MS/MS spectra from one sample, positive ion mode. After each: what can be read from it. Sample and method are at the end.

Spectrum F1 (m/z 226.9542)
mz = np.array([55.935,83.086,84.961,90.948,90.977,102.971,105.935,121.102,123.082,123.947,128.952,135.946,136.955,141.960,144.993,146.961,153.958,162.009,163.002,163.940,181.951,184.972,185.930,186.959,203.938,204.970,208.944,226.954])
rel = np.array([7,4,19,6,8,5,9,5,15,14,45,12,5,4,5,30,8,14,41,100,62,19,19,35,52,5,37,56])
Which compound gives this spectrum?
Reads as inorganic or metal-containing ion. Retention 1.7 min.

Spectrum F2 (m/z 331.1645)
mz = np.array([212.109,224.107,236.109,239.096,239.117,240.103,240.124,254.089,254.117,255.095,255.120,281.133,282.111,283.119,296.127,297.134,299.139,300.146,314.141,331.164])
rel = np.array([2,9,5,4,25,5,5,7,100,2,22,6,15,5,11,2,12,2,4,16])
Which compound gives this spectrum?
Likely formula C18H22N2O4 ([M+H]+, ion C18H23N2O4+). Retention 1.7 min.
Fragment ions: 331.164 = C18H23N2O4+ (precursor); 299.139 = C17H19N2O3+ loss of CH4O; 296.127 = C18H18NO3+ loss of H2O + NH3; 282.111 = C17H16NO3+ loss of CH7NO; 254.117 = C16H16NO2+ loss of C2H7NO2; 240.124 = C12H18NO4+ loss of C6H5N; 240.103 = C15H14NO2+ loss of C3H9NO2; 239.117 = C15H15N2O+ loss of C3H8O3; 224.107 = C15H14NO+

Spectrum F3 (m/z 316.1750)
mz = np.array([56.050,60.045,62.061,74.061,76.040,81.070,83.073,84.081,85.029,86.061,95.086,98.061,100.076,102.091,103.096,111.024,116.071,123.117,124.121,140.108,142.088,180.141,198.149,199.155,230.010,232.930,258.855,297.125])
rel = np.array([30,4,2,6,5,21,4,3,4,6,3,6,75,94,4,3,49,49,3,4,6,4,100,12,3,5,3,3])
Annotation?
Ranked ion formulas (unconfirmed): C15H26NO6+ (score 0.70, explains 83%). Under C15H26NO6+: fragments: 198.149 C11H20NO2+, 123.117 C9H15+, 116.071 C5H10NO2+, 102.091 C5H12NO+, 100.076 C5H10NO+, 98.061 C5H8NO+, 86.061 C4H8NO+, 81.070 C6H9+, 76.040 C2H6NO2+, 74.061 C3H8NO+, 60.045 C2H6NO+, 56.050 C3H6N+. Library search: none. Retention 1.7 min.

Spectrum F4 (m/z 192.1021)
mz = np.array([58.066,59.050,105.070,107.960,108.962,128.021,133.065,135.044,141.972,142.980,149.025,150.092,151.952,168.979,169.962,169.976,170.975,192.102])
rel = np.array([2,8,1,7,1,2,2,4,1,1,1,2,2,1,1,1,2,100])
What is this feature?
Tentative composition C11H14NO2+. Retention 1.8 min.
Fragment ions: 192.102 = C11H14NO2+ (precursor); 150.092 = C9H12NO+ loss of C2H2O; 135.044 = C8H7O2+ loss of C3H7N; 133.065 = C9H9O+ loss of C2H5NO; 105.070 = C8H9+ loss of C3H5NO2; 59.050 = C3H7O+; 58.066 = C3H8N+

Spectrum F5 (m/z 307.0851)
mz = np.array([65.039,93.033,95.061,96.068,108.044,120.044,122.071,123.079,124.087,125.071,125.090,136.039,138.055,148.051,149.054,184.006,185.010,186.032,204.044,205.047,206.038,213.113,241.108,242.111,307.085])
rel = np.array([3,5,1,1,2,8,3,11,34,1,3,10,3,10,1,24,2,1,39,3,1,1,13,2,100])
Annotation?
Likely Cc1cc(C)nc(NS(=O)(=O)c2ccc(NC=O)cc2)n1 (C13H14N4O3S, [M+H]+). Class: Benzene and substituted derivatives. Retention 1.8 min.
Ranked candidates for C13H14N4O3S [M+H]+: Cc1cc(C)nc(NS(=O)(=O)c2ccc(NC=O)cc2)n1 (0.73); none of these (0.27)
Fragment ions: 307.085 = C13H15N4O3S+ (precursor); 241.108 = C13H13N4O+ loss of H2O2S; 204.044 = C6H10N3O3S+; 184.006 = C7H6NO3S+; 148.051 = C7H6N3O+; 138.055 = C7H8NO2+; 136.039 = C7H6NO2+; 124.087 = C6H10N3+; 123.079 = C6H9N3+•; 122.071 = C6H8N3+; 120.044 = C7H6NO+; 108.044 = C6H6NO+; 93.033 = C6H5O+; 65.039 = C5H5+

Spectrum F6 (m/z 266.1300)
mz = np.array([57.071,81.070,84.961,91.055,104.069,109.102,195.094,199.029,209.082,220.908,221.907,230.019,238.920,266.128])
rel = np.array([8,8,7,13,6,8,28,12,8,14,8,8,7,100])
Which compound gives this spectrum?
Tentative composition C16H16N3O+. This scan alone may not settle the call. Retention 1.9 min.

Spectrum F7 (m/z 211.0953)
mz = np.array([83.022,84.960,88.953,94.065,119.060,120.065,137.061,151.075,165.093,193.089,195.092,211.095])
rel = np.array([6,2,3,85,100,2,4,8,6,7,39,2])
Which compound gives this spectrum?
Tentative composition C9H16NaO4+. This scan alone may not settle the call. Some main peaks are unassigned, so the spectrum may be mixed. Retention 1.8 min.

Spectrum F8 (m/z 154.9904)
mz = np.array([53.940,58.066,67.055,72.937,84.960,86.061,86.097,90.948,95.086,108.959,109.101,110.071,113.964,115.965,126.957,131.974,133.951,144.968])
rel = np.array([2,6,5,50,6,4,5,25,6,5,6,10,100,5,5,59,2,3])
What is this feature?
Reads as inorganic or metal-containing ion. Retention 1.8 min.

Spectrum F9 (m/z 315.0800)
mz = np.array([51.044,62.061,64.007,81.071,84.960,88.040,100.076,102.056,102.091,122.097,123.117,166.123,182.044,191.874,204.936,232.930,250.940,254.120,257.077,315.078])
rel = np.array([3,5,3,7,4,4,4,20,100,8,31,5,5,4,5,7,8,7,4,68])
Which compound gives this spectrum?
Likely EDTA, O=C(O)CN(CCN(CC(=O)O)CC(=O)O)CC(=O)O (C10H16N2O8, [M+Na]+). Class: Carboxylic acids and derivatives. This scan alone may not settle the call. Retention 1.8 min.
Ranked candidates for C10H16N2O8 [M+Na]+: EDTA, O=C(O)CN(CCN(CC(=O)O)CC(=O)O)CC(=O)O (0.80); O=CC(O)N(CCN(CC(=O)O)CC(=O)O)CC(=O)O (0.04); none of these (0.16)
Fragment ions: 315.078 = C10H16N2NaO8+ (precursor); 182.044 = C8H8NO4+; 122.097 = C8H12N+; 102.091 = C5H12NO+; 102.056 = C4H8NO2+; 81.071 = C6H9+; 62.061 = C2H8NO+

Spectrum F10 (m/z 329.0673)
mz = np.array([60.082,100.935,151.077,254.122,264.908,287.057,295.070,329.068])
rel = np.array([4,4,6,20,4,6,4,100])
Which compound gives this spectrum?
Composition C13H14N4NaO3S+; not identified further. This ion alone may not settle the call. Retention 1.8 min.

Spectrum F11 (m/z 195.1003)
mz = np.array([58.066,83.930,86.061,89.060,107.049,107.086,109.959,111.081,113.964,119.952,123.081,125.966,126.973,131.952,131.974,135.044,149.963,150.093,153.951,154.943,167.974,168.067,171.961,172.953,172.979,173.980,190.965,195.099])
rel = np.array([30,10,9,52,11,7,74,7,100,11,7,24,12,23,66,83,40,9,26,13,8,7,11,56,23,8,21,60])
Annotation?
Composition C11H15O3+; not identified further. This scan alone may not settle the call. Some main peaks are unassigned, so the spectrum may be mixed. Retention 1.8 min.

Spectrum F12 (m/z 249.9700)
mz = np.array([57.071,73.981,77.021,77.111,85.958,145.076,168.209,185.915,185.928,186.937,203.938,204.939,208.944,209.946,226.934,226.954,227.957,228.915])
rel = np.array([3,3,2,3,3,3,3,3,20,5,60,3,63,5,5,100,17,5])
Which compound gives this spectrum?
Reads as inorganic or metal-containing ion. Retention 1.8 min.

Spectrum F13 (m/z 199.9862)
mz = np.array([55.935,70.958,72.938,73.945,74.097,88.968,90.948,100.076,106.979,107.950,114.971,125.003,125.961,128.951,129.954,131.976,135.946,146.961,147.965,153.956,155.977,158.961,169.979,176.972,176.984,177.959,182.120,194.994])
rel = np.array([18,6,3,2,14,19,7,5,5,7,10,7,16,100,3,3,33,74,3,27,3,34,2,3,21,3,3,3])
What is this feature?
Reads as inorganic or metal-containing ion. Retention 1.8 min.

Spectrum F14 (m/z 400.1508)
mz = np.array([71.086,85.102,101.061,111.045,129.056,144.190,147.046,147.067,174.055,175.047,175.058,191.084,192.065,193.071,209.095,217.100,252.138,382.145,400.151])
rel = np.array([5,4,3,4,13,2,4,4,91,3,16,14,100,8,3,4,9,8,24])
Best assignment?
Tentative composition C20H22N3O6+. Retention 1.8 min.
Fragment ions: 400.151 = C20H22N3O6+ (precursor); 252.138 = C17H18NO+; 192.065 = C10H10NO3+; 174.055 = C10H8NO2+; 129.056 = C9H7N+•; 85.102 = C6H13+; 71.086 = C5H11+

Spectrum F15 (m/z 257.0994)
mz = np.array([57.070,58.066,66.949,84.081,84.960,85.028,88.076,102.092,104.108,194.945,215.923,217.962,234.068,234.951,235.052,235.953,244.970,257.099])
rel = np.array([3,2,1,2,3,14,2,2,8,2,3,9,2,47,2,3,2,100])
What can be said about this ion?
Tentative composition C10H18NaO6+. Retention 1.7 min.

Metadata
Sample origin: Homo sapiens
Mass spectrometer: Q Exactive
Preparation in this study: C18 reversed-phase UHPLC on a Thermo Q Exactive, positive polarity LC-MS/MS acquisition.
Material: blood plasma
Method: C18 RP-UHPLC, positive mode, Q Exactive
Project: ONR HumanStudy
Keywords: Sleep
Accession: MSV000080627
